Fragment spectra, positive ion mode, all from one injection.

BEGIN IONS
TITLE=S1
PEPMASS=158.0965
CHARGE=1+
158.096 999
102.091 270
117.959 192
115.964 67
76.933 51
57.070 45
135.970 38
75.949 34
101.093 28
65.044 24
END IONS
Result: Reads as inorganic or metal-containing ion. This scan alone may not settle the call. (p = 0.78). Observed at 10.8 min.

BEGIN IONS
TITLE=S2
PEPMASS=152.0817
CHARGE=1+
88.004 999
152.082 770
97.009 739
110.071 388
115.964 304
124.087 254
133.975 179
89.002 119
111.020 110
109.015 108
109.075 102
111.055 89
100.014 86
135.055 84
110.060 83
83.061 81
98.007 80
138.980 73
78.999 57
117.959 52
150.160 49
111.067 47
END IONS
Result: Best ion formula, uncertain: C7H10N3O+. Observed at 11.5 min.

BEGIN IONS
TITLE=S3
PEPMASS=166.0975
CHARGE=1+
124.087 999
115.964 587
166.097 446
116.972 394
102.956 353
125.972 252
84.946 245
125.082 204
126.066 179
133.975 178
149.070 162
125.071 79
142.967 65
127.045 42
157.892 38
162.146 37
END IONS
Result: Ion C8H12N3O+, likely [M+H]+ of C8H11N3O; structure open. Some main peaks are unassigned, so the spectrum may be mixed. Observed at 11.3 min.

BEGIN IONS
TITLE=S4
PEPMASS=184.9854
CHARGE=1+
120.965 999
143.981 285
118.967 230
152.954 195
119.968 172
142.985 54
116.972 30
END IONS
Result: Reads as inorganic or metal-containing ion. (p = 0.80). Observed at 11.0 min.

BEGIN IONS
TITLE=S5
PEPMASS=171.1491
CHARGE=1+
171.149 999 C9H19N2O+ precursor
89.071 982 C3H9N2O+ (loss of C6H10)
72.045 710 C3H6NO+ (loss of C6H13N)
116.972 290
72.937 98
83.086 94 C6H11+ (loss of C3H8N2O)
55.055 65 C4H7+ (loss of C5H12N2O)
END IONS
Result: [M+H]+ of C9H18N2O; best candidate, uncertain: 3-Cyclohexyl-1,1-dimethylurea, CN(C)C(=O)NC1CCCCC1. (p = 0.58). Observed at 11.0 min.
Structure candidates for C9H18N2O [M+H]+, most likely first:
0.58 3-Cyclohexyl-1,1-dimethylurea, CN(C)C(=O)NC1CCCCC1
0.42 something else

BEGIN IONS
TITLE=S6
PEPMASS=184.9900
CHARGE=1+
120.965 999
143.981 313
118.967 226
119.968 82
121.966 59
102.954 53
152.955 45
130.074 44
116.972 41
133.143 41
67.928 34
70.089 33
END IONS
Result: Reads as inorganic or metal-containing ion. (p = 0.80). Observed at 11.5 min.

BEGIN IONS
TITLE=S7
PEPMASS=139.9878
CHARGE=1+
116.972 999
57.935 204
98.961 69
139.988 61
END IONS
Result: Reads as inorganic or metal-containing ion. (p = 0.80). Observed at 11.5 min.

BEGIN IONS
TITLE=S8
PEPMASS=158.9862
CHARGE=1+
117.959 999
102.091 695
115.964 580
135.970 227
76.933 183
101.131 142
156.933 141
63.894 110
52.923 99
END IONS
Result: Reads as inorganic or metal-containing ion. (p = 0.80). Observed at 11.1 min.

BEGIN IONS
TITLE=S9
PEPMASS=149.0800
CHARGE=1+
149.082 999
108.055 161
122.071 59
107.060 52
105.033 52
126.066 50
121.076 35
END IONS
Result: By mass alone: 121.076 C7H9N2+, 107.060 C6H7N2+. No formula scored well. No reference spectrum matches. Observed at 11.5 min.

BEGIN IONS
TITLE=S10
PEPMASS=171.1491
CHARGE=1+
171.149 999 C9H19N2O+ precursor
89.071 806 C3H9N2O+ (loss of C6H10)
72.045 544 C3H6NO+ (loss of C6H13N)
116.972 87
83.085 70 C6H11+ (loss of C3H8N2O)
72.938 64
89.950 55
149.075 54
59.902 51
END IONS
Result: [M+H]+ of C9H18N2O; best candidate, uncertain: 3-Cyclohexyl-1,1-dimethylurea, CN(C)C(=O)NC1CCCCC1. (p = 0.57). Observed at 11.5 min.
Structure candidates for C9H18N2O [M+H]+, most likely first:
0.57 3-Cyclohexyl-1,1-dimethylurea, CN(C)C(=O)NC1CCCCC1
0.43 something else

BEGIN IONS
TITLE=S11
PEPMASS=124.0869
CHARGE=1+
124.087 999 C6H10N3+ precursor
84.045 101
107.060 70 C6H7N2+ (loss of NH3)
83.061 60 C4H7N2+ (loss of C2H3N)
116.971 15
78.063 8
55.980 6
END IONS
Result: Composition C6H10N3+; not identified further. Likely class: Diazines. (p = 1.00). Observed at 11.4 min.

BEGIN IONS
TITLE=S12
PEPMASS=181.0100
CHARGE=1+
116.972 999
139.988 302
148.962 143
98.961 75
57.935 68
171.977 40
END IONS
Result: Reads as inorganic or metal-containing ion. (p = 0.80). Observed at 11.1 min.

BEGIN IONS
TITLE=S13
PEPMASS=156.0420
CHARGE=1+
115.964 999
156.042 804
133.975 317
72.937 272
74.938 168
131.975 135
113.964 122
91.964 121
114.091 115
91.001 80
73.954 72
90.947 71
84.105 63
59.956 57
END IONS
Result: Reads as inorganic or metal-containing ion. (p = 0.80). Observed at 10.7 min.

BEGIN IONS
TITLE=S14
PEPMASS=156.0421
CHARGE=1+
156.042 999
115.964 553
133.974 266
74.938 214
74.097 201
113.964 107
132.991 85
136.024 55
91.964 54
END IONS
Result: Reads as inorganic or metal-containing ion. (p = 0.80). Observed at 11.2 min.

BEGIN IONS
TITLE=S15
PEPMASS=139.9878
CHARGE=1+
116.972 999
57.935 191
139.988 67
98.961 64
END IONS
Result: Reads as inorganic or metal-containing ion. (p = 0.80). Observed at 11.0 min.

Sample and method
Source given for the study: C57BL/6N
Mass spectrometer: Q Exactive
This injection: time: necropsy; method: C18 reverse phase, positive mode, Q Exactive; latitude and longitude as deposited: 42.06 N, 87.67 W; extract: methanol-water (1:1); material: rodent bedding
Study: ONR Primary - Stool
MassIVE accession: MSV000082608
